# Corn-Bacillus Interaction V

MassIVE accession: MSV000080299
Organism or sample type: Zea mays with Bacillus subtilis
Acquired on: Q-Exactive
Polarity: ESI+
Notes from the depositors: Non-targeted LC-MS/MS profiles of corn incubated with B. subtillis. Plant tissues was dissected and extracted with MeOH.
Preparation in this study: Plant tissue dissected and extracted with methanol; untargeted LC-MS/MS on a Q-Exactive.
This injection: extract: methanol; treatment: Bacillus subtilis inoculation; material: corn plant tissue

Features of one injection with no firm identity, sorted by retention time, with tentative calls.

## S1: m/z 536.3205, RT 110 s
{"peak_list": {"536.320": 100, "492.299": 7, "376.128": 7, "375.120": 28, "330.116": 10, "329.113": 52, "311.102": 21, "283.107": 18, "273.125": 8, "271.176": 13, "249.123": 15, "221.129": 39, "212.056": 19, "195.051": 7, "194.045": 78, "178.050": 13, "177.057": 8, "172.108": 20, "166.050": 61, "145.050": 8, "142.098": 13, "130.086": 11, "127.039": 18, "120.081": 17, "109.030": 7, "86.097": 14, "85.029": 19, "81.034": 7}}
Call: Fragments with one fitting formula: 120.081 C8H10N+, 86.097 C5H12N+, 85.029 C4H5O2+, 81.034 C5H5O+. Commonly read as 120.081 (phenylalanine immonium), 86.097 (leucine or isoleucine immonium), though other structures fit.

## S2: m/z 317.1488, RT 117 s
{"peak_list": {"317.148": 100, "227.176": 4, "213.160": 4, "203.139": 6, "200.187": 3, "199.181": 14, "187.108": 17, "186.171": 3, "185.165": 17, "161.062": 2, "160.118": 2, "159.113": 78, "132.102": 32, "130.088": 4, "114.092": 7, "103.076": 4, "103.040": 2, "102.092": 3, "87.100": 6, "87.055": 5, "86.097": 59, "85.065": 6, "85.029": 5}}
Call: Tentative composition C15H22N2NaO4+. Another ion of the same compound would help confirm this.

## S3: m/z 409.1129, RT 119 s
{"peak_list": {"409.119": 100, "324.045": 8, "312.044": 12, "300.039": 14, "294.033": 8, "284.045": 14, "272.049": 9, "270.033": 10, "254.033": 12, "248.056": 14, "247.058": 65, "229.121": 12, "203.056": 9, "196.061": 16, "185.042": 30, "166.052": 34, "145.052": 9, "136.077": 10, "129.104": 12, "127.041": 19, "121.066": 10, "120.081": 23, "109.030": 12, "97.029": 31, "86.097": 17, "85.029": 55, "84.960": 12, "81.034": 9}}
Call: Fragments with one fitting formula: 120.081 C8H10N+, 86.097 C5H12N+, 85.029 C4H5O2+, 81.034 C5H5O+. Commonly read as 120.081 (phenylalanine immonium), 86.097 (leucine or isoleucine immonium), though other structures fit.

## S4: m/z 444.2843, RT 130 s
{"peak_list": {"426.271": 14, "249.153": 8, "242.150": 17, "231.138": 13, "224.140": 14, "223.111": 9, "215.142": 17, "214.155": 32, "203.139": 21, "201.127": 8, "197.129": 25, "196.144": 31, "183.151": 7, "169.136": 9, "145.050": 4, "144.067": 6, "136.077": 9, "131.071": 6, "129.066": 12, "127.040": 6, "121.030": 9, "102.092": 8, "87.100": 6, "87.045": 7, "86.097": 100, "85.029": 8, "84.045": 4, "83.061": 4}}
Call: C20H38N5O6+; most likely C20H37N5O6 as [M+H]+. No structure assigned.

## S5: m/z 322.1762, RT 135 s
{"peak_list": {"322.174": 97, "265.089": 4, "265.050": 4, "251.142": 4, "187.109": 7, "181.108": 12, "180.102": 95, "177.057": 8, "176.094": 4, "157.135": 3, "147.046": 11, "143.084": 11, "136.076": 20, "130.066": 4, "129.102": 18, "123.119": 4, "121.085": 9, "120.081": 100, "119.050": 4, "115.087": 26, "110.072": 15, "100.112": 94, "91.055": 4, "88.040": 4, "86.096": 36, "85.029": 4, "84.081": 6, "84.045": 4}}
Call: Tentative formulas, best first: C16H24N3O4+ 0.37. Fragments with one fitting formula: 120.081 C8H10N+, 115.087 C5H11N2O+, 100.112 C6H14N+, 86.096 C5H12N+, 84.081 C5H10N+. Commonly read as 120.081 (phenylalanine immonium), 86.096 (leucine or isoleucine immonium), though other structures fit.

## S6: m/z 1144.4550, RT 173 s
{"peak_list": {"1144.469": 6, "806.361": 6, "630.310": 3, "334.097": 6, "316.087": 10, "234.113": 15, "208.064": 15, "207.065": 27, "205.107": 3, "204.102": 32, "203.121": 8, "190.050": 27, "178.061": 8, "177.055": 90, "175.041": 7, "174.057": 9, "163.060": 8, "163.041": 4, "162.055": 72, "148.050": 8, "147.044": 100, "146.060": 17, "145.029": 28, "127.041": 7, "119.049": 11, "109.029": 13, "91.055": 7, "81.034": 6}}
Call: Fragments with one fitting formula: 91.055 C7H7+, 81.034 C5H5O+.

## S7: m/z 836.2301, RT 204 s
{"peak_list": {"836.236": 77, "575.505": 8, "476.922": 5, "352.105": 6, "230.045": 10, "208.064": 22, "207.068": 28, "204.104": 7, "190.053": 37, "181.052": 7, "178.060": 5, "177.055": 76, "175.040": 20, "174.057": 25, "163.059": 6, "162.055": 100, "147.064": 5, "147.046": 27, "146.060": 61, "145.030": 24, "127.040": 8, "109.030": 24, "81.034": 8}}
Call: Fragments with one fitting formula: 127.040 C6H7O3+, 81.034 C5H5O+.

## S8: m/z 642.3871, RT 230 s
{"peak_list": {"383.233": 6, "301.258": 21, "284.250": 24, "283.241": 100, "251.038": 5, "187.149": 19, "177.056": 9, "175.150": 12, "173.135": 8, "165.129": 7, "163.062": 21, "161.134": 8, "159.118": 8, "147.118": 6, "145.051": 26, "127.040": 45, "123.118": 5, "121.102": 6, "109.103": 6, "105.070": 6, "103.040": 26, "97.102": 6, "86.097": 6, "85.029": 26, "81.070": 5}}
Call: Fragments with one fitting formula: 159.118 C12H15+, 103.040 C4H7O3+, 97.102 C7H13+, 86.097 C5H12N+, 85.029 C4H5O2+.

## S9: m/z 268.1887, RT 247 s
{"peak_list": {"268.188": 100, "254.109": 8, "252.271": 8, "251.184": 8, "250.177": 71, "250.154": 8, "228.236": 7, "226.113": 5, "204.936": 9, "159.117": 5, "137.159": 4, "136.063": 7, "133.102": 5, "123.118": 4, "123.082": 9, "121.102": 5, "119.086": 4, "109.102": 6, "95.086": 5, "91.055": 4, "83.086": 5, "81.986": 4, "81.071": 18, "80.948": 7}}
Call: Tentative formulas, best first: C13H27NNaO3+ 0.08. Neutral losses: H2O to 250.177. Fragments with one fitting formula: 83.086 C6H11+.

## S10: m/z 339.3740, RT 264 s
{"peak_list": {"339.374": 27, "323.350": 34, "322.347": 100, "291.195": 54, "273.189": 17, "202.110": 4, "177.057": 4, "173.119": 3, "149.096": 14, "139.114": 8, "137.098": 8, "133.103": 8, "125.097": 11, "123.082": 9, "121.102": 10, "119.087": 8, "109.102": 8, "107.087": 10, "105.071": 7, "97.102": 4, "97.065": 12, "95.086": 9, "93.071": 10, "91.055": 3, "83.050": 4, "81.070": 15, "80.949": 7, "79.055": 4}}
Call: Tentative composition C22H47N2+.

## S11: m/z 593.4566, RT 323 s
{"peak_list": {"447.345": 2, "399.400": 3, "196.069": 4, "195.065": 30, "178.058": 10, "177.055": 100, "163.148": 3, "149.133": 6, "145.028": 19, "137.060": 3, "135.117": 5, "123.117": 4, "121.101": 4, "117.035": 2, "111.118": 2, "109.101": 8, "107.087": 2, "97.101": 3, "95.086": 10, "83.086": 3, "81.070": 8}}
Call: Tentative composition C39H61O4+.

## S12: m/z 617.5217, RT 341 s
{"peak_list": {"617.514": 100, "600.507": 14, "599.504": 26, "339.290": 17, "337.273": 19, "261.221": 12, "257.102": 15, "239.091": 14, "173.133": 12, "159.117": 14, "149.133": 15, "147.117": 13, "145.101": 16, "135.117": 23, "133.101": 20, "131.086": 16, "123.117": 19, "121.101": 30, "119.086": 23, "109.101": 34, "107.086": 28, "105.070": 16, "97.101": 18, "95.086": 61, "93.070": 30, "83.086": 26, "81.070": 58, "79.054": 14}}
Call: Tentative formulas, best first: C33H69N4O6+ 0.15. Fragments with one fitting formula: 121.101 C9H13+, 109.101 C8H13+, 95.086 C7H11+, 93.070 C7H9+, 81.070 C6H9+.

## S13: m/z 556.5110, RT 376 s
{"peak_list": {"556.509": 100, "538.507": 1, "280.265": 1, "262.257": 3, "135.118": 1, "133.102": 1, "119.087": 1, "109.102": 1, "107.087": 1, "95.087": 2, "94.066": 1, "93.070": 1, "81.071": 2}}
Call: Fragments with one fitting formula: 135.118 C10H15+, 109.102 C8H13+, 95.087 C7H11+, 94.066 C6H8N+, 81.071 C6H9+.

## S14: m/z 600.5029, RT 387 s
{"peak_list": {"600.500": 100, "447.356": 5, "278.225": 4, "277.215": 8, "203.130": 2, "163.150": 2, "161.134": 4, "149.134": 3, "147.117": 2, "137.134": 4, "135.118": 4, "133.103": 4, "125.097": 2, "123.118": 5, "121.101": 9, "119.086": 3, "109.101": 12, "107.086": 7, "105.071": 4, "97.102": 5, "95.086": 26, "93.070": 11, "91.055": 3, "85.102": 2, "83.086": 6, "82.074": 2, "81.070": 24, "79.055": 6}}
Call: Fragments with one fitting formula: 121.101 C9H13+, 109.101 C8H13+, 95.086 C7H11+, 93.070 C7H9+, 81.070 C6H9+.
